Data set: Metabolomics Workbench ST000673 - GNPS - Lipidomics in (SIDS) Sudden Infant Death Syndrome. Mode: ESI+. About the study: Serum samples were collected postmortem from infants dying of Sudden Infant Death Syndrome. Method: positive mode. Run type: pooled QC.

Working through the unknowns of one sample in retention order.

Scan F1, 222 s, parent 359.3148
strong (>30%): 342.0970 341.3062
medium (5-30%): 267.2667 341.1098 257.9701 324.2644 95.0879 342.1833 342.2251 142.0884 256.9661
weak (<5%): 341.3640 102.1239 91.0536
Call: The ion is C21H43O4+.

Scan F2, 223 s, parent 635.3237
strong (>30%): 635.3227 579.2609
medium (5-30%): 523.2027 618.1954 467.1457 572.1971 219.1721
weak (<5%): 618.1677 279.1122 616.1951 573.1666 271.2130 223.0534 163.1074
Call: Precursor loses C4H8 to 579.2609. Low-mass fragments fit 163.1074 C6H15N2O3+.

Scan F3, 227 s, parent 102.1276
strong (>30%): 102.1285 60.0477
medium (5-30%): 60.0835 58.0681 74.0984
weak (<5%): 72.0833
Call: Ion formula probably C6H16N+.

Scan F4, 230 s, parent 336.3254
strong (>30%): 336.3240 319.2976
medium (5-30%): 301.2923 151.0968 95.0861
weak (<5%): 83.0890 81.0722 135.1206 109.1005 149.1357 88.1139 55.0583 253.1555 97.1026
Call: The ion is C22H42NO+.

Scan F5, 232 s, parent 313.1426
strong (>30%): 149.0227 [C8H5O3+] 91.0553 313.1469 [C19H21O4+ precursor]
medium (5-30%): 205.0860 [C12H13O3+] 296.2193 239.0678
weak (<5%): 271.9351 295.2291
Call: [M+H]+ of C19H20O4; a weak lead is Benzyl butyl phthalate, CCCCOC(=O)c1ccccc1C(=O)OCc1ccccc1 or something close to it. This spectrum alone may not be enough to confirm it. Confidence 0.54.
Possible structures for C19H20O4 [M+H]+ (probability): Benzyl butyl phthalate, CCCCOC(=O)c1ccccc1C(=O)OCc1ccccc1, p=54%; something else, p=46%

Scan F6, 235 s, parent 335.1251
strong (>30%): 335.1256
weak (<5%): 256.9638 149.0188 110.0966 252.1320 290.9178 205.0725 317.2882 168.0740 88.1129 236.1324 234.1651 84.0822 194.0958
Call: Low-mass fragments fit 110.0966 C7H12N+, 88.1129 C5H14N+.

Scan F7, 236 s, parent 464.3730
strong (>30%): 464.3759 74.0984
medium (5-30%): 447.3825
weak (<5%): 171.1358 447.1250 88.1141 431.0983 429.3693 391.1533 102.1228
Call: Ion formula probably C28H50NO4+. This scan alone may not settle the call.

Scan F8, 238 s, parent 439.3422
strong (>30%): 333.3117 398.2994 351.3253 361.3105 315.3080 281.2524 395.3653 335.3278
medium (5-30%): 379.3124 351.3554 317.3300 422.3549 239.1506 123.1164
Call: Low-mass fragments fit 123.1164 C9H15+.

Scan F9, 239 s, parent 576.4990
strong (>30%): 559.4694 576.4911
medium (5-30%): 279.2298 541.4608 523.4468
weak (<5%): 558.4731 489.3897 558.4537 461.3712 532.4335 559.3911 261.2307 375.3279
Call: Candidate ion formulas, none certain: C36H66NO4+ (score 0.83, explains 51%). Top candidate: [M+NH4]+ of C36H62O4. Assuming C36H66NO4+: main product ions: 559.4694 C36H63O4+, 541.4608 C36H61O3+.

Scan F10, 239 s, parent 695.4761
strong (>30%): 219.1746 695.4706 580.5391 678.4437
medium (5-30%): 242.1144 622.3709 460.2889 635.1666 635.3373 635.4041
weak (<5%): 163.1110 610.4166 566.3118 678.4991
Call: Ion formula probably C40H63N4O6+.

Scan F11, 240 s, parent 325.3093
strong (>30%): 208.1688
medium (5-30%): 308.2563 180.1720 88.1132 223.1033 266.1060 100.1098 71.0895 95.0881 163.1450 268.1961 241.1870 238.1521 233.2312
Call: Ion formula probably C21H41O2+. This ion alone may not settle the call.

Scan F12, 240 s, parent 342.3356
strong (>30%): 325.3106 [C21H41O2+ (loss of NH3)] 342.3389 [C21H44NO2+ precursor]
medium (5-30%): 307.3015 289.2874 [C21H37+ (loss of 2 H2O + NH3)] 241.2155 [C15H29O2+] 227.1980 213.1829 185.1526 [C11H21O2+] 181.1583 [C12H21O+] 199.1684 [C12H23O2+] 240.9870 223.2081 153.1283 [C10H17O+] 167.1432 [C11H19O+]
Call: The ion is C21H44NO2+. This scan alone may not settle the call. Confidence 0.96.
Possible structures for C21H40O2 [M+NH4]+ (probability): 10-[(1R,2S)-2-octylcyclopropyl]decanoic acid, CCCCCCCCC1CC1CCCCCCCCCC(=O)O, p=24%; CCCCCCC1CC1CCCCCCCCCCCC(=O)O (in silico), p=5%; something else, p=71%

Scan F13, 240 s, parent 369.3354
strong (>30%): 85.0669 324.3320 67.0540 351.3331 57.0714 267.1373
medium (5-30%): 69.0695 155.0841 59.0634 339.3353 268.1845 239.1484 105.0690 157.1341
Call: Ion formula probably C23H45O3+.

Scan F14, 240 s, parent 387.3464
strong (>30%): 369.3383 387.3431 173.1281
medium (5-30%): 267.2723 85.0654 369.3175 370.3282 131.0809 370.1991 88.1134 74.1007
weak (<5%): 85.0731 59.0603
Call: Precursor loses H2O to 369.3383. Low-mass fragments fit 131.0809 C5H11N2O2+, 85.0654 C5H9O+.

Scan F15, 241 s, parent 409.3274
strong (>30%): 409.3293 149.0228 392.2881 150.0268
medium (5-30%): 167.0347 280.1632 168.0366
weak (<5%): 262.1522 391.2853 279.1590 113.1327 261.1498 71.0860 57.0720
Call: The ion is C23H46NaO4+. This ion alone may not settle the call.

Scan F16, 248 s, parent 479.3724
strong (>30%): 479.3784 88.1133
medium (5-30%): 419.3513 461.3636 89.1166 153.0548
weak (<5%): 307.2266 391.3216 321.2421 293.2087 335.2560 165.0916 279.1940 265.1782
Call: Precursor loses H2O to 461.3636, C2H4O2 to 419.3513. Low-mass fragments fit 153.0548 C8H9O3+.

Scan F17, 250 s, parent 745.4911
strong (>30%): 219.1745 [C15H23O+] 745.4891 [C44H65N4O6+ precursor]
medium (5-30%): 728.4615 [C44H62N3O6+ (loss of NH3)]
weak (<5%): 163.1115 [C11H15O+] 672.4014
Call: Tentatively CC(C)(C)c1cc(Cn2c(=O)n(Cc3cc(C(C)(C)C)c(O)c(C(C)(C)C)c3)c(=O)n(Cc3cc(C(C)(C)C)c(O)c(C(C)(C)C)c3)c2=O)ccc1O (C44H61N3O6, [M+NH4]+). Class: Benzene and substituted derivatives. Confidence 0.67.
Possible structures for C44H61N3O6 [M+NH4]+ (probability): CC(C)(C)c1cc(Cn2c(=O)n(Cc3cc(C(C)(C)C)c(O)c(C(C)(C)C)c3)c(=O)n(Cc3cc(C(C)(C)C)c(O)c(C(C)(C)C)c3)c2=O)ccc1O, p=67%; something else, p=33%

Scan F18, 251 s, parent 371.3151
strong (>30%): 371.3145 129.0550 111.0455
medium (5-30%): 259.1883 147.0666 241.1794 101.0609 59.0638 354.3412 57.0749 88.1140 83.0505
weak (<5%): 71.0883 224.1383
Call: Ion formula probably C22H43O4+. This scan alone may not settle the call.

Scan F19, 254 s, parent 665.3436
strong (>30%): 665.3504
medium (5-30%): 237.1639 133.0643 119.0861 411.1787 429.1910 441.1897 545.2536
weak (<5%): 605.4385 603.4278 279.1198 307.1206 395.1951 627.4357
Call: Low-mass fragments fit 119.0861 C9H11+.

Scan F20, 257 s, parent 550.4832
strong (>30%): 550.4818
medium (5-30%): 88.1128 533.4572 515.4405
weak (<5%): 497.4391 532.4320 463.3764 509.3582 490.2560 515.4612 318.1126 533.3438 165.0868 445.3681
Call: Precursor loses NH3 to 533.4572. Low-mass fragments fit 88.1128 C5H14N+.

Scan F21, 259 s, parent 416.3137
strong (>30%): 416.3149 [C26H42NO3+ precursor] 399.2525 343.2270 [C22H31O3+ (loss of C4H11N)] 287.1675 88.1125
medium (5-30%): 135.0802 [C9H11O+] 191.1420 [C13H19O+] 399.3450 299.1636 193.1215 [C12H17O2+] 339.2310 [C23H31O2+ (loss of C3H11NO)] 199.0754 [C13H11O2+] 107.0496 [C7H7O+] 119.0867
Call: Ion formula probably C26H42NO3+. This scan alone may not settle the call. Confidence 0.89.

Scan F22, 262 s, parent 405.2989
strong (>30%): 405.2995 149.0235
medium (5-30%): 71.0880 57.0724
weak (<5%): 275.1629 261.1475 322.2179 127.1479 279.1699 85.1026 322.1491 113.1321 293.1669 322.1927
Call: Low-mass fragments fit 127.1479 C9H19+, 113.1321 C8H17+. Candidate ion formulas, none certain: C25H41O4+ (score 0.45, explains 38%).

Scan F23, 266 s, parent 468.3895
strong (>30%): 468.3890 [C24H54NO7+ precursor] 283.1748 [C12H27O7+]
medium (5-30%): 451.3651 [C24H51O7+ (loss of NH3)] 133.0853 177.1100 89.0609
weak (<5%): 427.2677 239.1483 [C10H23O6+] 451.4319 433.4000 380.3700 88.1103 451.3939 195.1186
Call: Ion formula probably C24H54NO7+. This spectrum alone may not be enough to confirm it. Confidence 0.71.

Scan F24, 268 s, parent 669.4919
strong (>30%): 669.4942 [C35H71N2NaO6P+ precursor]
medium (5-30%): 610.4194 [C32H62NNaO6P+ (loss of C3H9N)] 486.4271 [C30H57NNaO2+]
weak (<5%): 616.1786 606.4467 609.4134 446.4276
Call: A weak lead: SM 30:1;O2, C35H71N2O6P, [M+Na]+. Confidence 0.53.

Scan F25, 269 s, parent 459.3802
strong (>30%): 459.3796 [C28H52NaO3+ precursor]
medium (5-30%): 305.2451 [C18H34NaO2+] 207.0978
weak (<5%): 418.1638 336.1825 417.1535 88.1123 362.0956 305.0317
Call: Ion C28H52NaO3+, likely [M+Na]+ of C28H52O3; structure open. This ion alone may not settle the call. Confidence 0.86.

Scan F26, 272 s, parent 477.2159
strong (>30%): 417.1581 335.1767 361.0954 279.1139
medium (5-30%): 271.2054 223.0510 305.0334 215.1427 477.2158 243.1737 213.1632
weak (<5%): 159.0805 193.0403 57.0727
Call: Candidate ion formulas, none certain: C31H29N2O3+ (score 0.17, explains 92%).

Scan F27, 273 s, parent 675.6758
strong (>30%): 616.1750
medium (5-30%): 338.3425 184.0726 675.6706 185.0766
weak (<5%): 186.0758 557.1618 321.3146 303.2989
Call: The ion is C44H87N2O2+. This scan alone may not settle the call. Some main peaks are unassigned, so the spectrum may be mixed.

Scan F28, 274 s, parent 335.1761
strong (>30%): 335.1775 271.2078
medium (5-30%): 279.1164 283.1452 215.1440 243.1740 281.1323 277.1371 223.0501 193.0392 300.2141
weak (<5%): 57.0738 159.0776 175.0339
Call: Ion formula probably C19H28O3P+. May be an in-source fragment.

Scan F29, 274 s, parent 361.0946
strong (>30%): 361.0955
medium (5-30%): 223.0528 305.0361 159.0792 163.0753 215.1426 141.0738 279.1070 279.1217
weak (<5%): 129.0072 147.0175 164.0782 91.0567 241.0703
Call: Ion formula probably C15H23O6P2+. May be an in-source fragment.
